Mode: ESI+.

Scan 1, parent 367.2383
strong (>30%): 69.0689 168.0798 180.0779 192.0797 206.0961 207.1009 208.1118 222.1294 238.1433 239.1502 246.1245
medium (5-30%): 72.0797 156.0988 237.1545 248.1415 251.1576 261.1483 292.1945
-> Tentatively Fumigaclavine C, C=CC(C)(C)c1[nH]c2cccc3c2c1CC1C3C(OC(C)=O)C(C)CN1C (C23H30N2O2, [M+H]+). Elutes at 2.6 min.
Chance of each structure for C23H30N2O2 [M+H]+: Fumigaclavine C, C=CC(C)(C)c1[nH]c2cccc3c2c1CC1C3C(OC(C)=O)C(C)CN1C, p=0.51 | not listed, p=0.49
Peak assignments: m/z 248.1415 C18H18N+ | m/z 222.1294 C16H16N+ | m/z 208.1118 C15H14N+ | m/z 206.0961 C15H12N+ | m/z 192.0797 C14H10N+ | m/z 168.0798 C12H10N+ | m/z 72.0797 C4H10N+ | m/z 69.0689 C5H9+

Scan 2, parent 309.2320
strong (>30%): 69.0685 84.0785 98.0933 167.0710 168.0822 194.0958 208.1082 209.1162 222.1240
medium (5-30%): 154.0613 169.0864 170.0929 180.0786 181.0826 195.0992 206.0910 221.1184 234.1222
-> The ion is C21H29N2+. A better scan would help confirm this. Some main peaks are unassigned, so the spectrum may be mixed. Elutes at 2.6 min.

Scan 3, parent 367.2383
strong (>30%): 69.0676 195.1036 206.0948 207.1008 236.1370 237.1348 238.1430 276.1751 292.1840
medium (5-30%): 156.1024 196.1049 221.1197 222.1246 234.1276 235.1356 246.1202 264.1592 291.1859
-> Ion formula probably C23H31N2O2+. Elutes at 2.6 min.
Peak assignments: m/z 291.1859 C20H23N2+ | m/z 276.1751 C20H22N+ | m/z 234.1276 C17H16N+ | m/z 222.1246 C16H16N+ | m/z 206.0948 C15H12N+ | m/z 156.1024 C8H14NO2+

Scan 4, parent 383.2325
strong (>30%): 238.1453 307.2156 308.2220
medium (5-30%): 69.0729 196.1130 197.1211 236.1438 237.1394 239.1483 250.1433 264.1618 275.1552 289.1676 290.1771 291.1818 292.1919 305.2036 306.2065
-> C23H31N2O3+; most likely C23H30N2O3 as [M+H]+. No structure assigned. A better scan would help confirm this. Elutes at 2.5 min.
Peak assignments: m/z 307.2156 C21H27N2+ | m/z 306.2065 C18H28NO3+ | m/z 305.2036 C21H25N2+ | m/z 292.1919 C17H26NO3+ | m/z 289.1676 C20H21N2+ | m/z 250.1433 C14H20NO3+ | m/z 237.1394 C16H17N2+ | m/z 236.1438 C17H18N+ | m/z 196.1130 C14H14N+

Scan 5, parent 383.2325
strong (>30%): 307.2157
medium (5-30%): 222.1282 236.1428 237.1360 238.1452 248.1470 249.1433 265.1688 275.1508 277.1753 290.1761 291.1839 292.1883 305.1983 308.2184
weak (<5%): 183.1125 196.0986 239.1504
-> C23H31N2O3+; most likely C23H30N2O3 as [M+H]+. No structure assigned. A better scan would help confirm this. Elutes at 2.5 min.
Peak assignments: m/z 307.2157 C21H27N2+ | m/z 305.1983 C21H25N2+ | m/z 292.1883 C17H26NO3+ | m/z 291.1839 C20H23N2+ | m/z 290.1761 C17H24NO3+ | m/z 265.1688 C18H21N2+ | m/z 237.1360 C16H17N2+ | m/z 236.1428 C17H18N+ | m/z 222.1282 C16H16N+ | m/z 183.1125 C9H15N2O2+

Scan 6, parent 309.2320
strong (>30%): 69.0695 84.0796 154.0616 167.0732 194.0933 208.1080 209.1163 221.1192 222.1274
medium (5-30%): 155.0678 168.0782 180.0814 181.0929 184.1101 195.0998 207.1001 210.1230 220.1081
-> The ion is C21H29N2+. A better scan would help confirm this. Some main peaks are unassigned, so the spectrum may be mixed. Elutes at 2.5 min.

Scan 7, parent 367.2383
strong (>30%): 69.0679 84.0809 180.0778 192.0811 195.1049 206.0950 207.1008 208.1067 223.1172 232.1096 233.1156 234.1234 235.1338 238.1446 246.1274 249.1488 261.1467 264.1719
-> Tentatively Fumigaclavine C, C=CC(C)(C)c1[nH]c2cccc3c2c1CC1C3C(OC(C)=O)C(C)CN1C (C23H30N2O2, [M+H]+). Elutes at 2.5 min.
Chance of each structure for C23H30N2O2 [M+H]+: Fumigaclavine C, C=CC(C)(C)c1[nH]c2cccc3c2c1CC1C3C(OC(C)=O)C(C)CN1C, p=0.52 | not listed, p=0.48
Peak assignments: m/z 264.1719 C19H22N+ | m/z 206.0950 C15H12N+ | m/z 192.0811 C14H10N+ | m/z 84.0809 C5H10N+ | m/z 69.0679 C5H9+

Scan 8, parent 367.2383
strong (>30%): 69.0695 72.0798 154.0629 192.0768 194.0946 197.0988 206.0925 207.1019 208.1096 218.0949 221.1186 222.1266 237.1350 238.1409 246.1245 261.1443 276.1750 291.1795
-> Likely Fumigaclavine C, C=CC(C)(C)c1[nH]c2cccc3c2c1CC1C3C(OC(C)=O)C(C)CN1C (C23H30N2O2, [M+H]+). Elutes at 2.5 min.
Chance of each structure for C23H30N2O2 [M+H]+: Fumigaclavine C, C=CC(C)(C)c1[nH]c2cccc3c2c1CC1C3C(OC(C)=O)C(C)CN1C, p=0.79 | not listed, p=0.21
Peak assignments: m/z 276.1750 C20H22N+ | m/z 237.1350 C16H17N2+ | m/z 222.1266 C16H16N+ | m/z 208.1096 C15H14N+ | m/z 194.0946 C14H12N+ | m/z 154.0629 C11H8N+ | m/z 72.0798 C4H10N+ | m/z 69.0695 C5H9+

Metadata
Listed for the study as a whole: Scopulariopsis sp, Beauveria sp.
Acquired on: 6545 Quadrupole Time-of-Flight
Extract: ethyl acetate
Strain: CMB-F036
Material: fungal culture extract
Project: FISH LIBRARY Lipodepsipeptides
MassIVE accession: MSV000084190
